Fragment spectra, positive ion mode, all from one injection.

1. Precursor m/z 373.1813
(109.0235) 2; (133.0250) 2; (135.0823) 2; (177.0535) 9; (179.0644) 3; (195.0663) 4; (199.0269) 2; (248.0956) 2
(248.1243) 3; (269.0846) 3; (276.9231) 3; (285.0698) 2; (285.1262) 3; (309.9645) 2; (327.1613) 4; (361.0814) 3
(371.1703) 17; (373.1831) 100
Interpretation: No annotation. tR 105 s.

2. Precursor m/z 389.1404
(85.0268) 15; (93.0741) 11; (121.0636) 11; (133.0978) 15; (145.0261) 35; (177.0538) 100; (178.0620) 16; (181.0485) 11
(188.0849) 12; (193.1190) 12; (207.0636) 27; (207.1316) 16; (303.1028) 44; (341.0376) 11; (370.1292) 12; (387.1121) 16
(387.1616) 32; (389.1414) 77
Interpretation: C15H26NaO10+; most likely C15H26O10 as [M+Na]+. No structure assigned. A better scan would help confirm this. Estimated probability 0.76. tR 106 s.

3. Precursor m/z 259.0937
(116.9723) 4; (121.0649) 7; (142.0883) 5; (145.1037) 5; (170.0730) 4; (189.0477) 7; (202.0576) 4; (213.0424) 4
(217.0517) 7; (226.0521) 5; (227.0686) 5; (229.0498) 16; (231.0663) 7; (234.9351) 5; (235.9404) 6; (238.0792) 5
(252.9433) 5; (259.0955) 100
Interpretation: By mass alone: 121.0649 C8H9O+. tR 108 s.

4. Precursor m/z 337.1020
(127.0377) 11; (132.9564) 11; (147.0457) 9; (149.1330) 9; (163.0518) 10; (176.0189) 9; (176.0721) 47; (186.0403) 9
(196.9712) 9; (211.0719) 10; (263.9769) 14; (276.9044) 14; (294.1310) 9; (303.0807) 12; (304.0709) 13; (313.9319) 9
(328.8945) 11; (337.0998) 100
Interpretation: Tentative composition C18H18NaO5+. A better scan would help confirm this. tR 108 s.

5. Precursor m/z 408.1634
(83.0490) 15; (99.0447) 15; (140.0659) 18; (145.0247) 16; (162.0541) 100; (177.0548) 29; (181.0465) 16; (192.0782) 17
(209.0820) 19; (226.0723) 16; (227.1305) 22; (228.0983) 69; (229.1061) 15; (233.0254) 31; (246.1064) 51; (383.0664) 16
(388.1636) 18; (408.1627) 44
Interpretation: Neutral losses: C6H10O5 to 246.1064, C6H12O6 to 228.0983. C20H26NO8+; most likely C20H25NO8 as [M+H]+. No structure assigned. A better scan would help confirm this. Estimated probability 0.70. tR 109 s.

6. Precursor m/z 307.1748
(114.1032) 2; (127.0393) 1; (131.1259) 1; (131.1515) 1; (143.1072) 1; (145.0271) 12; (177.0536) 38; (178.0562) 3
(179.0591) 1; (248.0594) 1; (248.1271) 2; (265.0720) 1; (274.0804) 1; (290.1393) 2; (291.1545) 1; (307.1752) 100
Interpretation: Likely Feruloyl agmatine, COc1cc(C=CC(=O)NCCCCNC(=N)N)ccc1O (C15H22N4O3, [M+H]+). Class: Cinnamic acids and derivatives. Estimated probability 0.83. tR 109 s.
Candidates for C15H22N4O3 [M+H]+, with the chance of each: Feruloyl agmatine, COc1cc(C=CC(=O)NCCCCNC(=N)N)ccc1O, p=0.83 | none of these, p=0.17

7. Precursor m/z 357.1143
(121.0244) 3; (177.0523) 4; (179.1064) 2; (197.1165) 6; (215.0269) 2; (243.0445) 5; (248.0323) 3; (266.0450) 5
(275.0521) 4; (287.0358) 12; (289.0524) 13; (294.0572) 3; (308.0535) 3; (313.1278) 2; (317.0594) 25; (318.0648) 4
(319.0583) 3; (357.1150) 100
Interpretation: Tentative composition C16H21O9+. A better scan would help confirm this. tR 110 s.

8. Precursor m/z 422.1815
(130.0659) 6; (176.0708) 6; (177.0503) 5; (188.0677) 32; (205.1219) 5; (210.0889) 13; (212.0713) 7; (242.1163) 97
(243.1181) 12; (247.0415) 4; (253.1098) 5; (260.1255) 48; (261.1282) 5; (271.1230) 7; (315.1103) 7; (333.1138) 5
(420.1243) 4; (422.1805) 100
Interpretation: Neutral losses: C6H10O5 to 260.1255, C6H12O6 to 242.1163. C21H28NO8+; most likely C21H27NO8 as [M+H]+. No structure assigned. Class: Quinolines and derivatives. Estimated probability 0.89. tR 112 s.
Candidates for C21H27NO8 [M+H]+, with the chance of each: COc1c2c(nc3ccccc13)OC(C)(C)C(OC1OC(CO)C(O)C(O)C1O)C2 (in silico), p=0.12 | none of these, p=0.88

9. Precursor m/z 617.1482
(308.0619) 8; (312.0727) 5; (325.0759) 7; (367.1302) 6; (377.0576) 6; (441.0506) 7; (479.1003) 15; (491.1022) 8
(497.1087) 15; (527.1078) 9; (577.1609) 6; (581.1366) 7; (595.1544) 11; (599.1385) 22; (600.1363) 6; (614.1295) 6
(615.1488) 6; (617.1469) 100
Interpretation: Tentative composition C27H30NaO15+. Estimated probability 0.86. tR 112 s.
Candidates for C27H30O15 [M+Na]+, with the chance of each: Vicenin 2, O=c1cc(-c2ccc(O)cc2)oc2c(C3OC(CO)C(O)C(O)C3O)c(O)c(C3OC(CO)C(O)C(O)C3O)c(O)c12, p=0.26 | none of these, p=0.74

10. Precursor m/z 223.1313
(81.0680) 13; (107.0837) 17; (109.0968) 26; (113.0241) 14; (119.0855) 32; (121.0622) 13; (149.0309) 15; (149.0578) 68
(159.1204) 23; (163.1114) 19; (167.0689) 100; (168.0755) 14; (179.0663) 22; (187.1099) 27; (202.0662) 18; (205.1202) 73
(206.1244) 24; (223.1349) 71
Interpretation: Neutral losses: H2O to 205.1202, 2 H2O to 187.1099, C4H8 to 167.0689. By mass alone: 163.1114 C11H15O+, 119.0855 C9H11+. Candidate ion formulas, none certain: C13H19O3+ (58% of fragment height). tR 113 s.

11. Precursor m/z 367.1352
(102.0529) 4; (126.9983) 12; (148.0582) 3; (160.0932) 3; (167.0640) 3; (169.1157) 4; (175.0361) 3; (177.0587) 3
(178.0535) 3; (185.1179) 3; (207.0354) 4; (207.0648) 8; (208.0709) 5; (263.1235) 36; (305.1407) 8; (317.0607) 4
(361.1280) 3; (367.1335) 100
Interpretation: Tentative composition C16H24NaO8+. A better scan would help confirm this. Estimated probability 0.82. tR 113 s.

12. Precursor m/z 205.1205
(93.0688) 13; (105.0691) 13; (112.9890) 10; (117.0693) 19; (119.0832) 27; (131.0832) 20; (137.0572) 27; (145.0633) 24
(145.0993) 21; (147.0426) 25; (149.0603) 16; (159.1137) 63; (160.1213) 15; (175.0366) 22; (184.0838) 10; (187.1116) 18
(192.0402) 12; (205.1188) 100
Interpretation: Neutral losses: CH2O2 to 159.1137, C2H4O2 to 145.0993, C5H8 to 137.0572. Tentative composition C13H17O2+. tR 113 s.

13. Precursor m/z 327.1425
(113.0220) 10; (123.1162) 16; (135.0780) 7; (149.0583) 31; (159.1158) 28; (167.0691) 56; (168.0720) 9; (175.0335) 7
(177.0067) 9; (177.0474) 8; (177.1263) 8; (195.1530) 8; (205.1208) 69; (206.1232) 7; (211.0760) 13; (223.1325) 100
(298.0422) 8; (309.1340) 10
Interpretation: Tentative composition C16H23O7+. Estimated probability 0.74. tR 113 s.

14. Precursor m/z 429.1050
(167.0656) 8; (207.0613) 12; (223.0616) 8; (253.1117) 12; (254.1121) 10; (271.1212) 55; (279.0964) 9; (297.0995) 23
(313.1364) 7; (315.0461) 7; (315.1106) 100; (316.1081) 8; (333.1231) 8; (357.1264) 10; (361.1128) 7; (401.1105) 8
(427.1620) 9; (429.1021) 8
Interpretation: Candidate ion formulas, none certain: C20H21N4O3S2+ (96% of fragment height). tR 113 s.

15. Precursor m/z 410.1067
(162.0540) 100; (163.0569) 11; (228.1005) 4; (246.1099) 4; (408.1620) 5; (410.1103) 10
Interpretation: C18H20NO10+; most likely C18H19NO10 as [M+H]+. No structure assigned. Class: Organooxygen compounds. Estimated probability 0.82. tR 115 s.

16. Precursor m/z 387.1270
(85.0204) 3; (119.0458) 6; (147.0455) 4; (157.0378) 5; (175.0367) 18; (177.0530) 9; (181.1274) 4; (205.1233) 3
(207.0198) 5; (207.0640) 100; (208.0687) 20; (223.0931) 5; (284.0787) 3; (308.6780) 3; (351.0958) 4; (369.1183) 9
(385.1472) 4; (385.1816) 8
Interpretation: Neutral losses: C6H12O6 to 207.0640. C17H23O10+; most likely C17H22O10 as [M+H]+. No structure assigned. A better scan would help confirm this. Estimated probability 0.78. tR 115 s.

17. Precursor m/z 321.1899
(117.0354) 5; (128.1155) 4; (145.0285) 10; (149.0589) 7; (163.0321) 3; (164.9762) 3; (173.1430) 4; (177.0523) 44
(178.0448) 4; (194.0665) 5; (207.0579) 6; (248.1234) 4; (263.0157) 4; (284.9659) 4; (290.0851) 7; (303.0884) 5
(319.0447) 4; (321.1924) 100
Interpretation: C16H25N4O3+; most likely C16H24N4O3 as [M+H]+. No structure assigned. A better scan would help confirm this. Estimated probability 0.80. tR 116 s.
Candidates for C16H24N4O3 [M+H]+, with the chance of each: COc1cc(C=CC(=O)NCCCCCNC(=N)N)ccc1O (in silico), p=0.16 | none of these, p=0.84

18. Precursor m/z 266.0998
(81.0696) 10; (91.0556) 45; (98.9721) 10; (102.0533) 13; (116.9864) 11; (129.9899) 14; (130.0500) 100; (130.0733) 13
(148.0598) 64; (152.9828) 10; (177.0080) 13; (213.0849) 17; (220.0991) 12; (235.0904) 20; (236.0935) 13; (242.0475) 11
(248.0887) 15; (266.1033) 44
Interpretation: Neutral losses: H2O to 248.0887. C13H16NO5+; most likely C13H15NO5 as [M+H]+. No structure assigned. A better scan would help confirm this. Estimated probability 0.83. tR 117 s.
Candidates for C13H15NO5 [M+H]+, with the chance of each: N-Phenylacetylglutamic acid, O=C(O)CCC(NC(=O)Cc1ccccc1)C(=O)O, p=0.20 | none of these, p=0.80

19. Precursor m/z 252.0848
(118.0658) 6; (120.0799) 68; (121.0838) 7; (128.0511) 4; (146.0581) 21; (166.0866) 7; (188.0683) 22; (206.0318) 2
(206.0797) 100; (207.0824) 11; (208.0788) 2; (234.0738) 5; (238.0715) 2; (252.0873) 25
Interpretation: Neutral losses: CH2O2 + H2O to 188.0683. Likely n-carboxyacetyl-d-phenylalanine, O=C(O)CC(=O)NC(Cc1ccccc1)C(=O)O (C12H13NO5, [M+H]+). Class: Carboxylic acids and derivatives. Estimated probability 0.74. tR 119 s.
Candidates for C12H13NO5 [M+H]+, with the chance of each: n-carboxyacetyl-d-phenylalanine, O=C(O)CC(=O)NC(Cc1ccccc1)C(=O)O, p=0.74 | none of these, p=0.26

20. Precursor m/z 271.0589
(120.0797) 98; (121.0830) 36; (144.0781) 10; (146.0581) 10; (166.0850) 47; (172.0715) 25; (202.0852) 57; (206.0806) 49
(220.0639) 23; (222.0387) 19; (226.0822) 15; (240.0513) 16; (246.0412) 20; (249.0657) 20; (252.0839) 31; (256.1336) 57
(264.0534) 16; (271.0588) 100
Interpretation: By mass alone: 120.0797 C8H10N+. Often a marker: 120.0797 (phenylalanine immonium); isomers are possible. tR 121 s.

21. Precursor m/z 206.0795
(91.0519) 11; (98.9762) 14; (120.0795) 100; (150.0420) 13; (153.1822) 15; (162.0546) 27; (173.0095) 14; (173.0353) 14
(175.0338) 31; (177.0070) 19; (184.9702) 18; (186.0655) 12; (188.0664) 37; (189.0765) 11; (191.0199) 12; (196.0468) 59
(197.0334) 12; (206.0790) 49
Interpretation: Neutral losses: C3H2O3 to 120.0795. Tentative composition C11H12NO3+. A better scan would help confirm this. Some main peaks are unassigned, so the spectrum may be mixed. tR 122 s.

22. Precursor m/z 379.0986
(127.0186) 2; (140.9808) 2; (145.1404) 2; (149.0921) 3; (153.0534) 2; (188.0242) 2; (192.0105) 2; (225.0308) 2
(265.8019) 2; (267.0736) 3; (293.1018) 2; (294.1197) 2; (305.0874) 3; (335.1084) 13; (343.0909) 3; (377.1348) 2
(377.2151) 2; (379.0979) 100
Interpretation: Neutral losses: CO2 to 335.1084. C16H20NaO9+; most likely C16H20O9 as [M+Na]+. No structure assigned. This ion alone may not settle the call. Estimated probability 0.88. tR 130 s.

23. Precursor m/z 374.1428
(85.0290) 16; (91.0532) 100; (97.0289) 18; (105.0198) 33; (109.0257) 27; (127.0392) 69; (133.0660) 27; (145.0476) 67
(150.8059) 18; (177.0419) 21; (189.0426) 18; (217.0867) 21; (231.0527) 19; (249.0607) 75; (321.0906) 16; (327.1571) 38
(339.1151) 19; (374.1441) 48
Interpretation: Tentative composition C16H24NO9+. Estimated probability 0.58. tR 130 s.

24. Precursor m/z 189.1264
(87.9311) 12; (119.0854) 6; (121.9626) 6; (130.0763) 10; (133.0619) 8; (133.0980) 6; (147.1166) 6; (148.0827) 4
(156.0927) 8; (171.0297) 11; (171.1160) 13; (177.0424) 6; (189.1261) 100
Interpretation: Neutral losses: C4H8 to 133.0619. Ion formula C13H17O+; adduct and structure open. A better scan would help confirm this. tR 131 s.

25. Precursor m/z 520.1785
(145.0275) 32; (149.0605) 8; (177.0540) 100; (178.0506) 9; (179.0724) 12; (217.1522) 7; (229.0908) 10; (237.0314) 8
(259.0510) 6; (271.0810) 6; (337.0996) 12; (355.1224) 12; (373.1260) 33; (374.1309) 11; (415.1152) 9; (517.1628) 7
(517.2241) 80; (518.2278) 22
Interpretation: C25H30NO11+; most likely C25H29NO11 as [M+H]+. No structure assigned. Class: Carboxylic acids and derivatives. A better scan would help confirm this. Estimated probability 0.90. tR 131 s.
Candidates for C25H29NO11 [M+H]+, with the chance of each: COc1cc(C(O)C(CO)Oc2ccc(C=CC(=O)NC(CCC(=O)O)C(=O)O)cc2OC)ccc1O (in silico), p=0.19 | none of these, p=0.81

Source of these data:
Sample origin: Citrus sinensis
Instrument: maXis 4G
Preparation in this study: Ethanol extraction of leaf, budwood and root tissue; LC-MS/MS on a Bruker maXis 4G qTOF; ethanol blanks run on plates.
Material: Budwood
Disease rating: 2.5
Genotype: rootstock Sour Orange
Strain: Parson Brown scion
Health: Survivor
Setting: orchard grove
Extract: ethanol
Title: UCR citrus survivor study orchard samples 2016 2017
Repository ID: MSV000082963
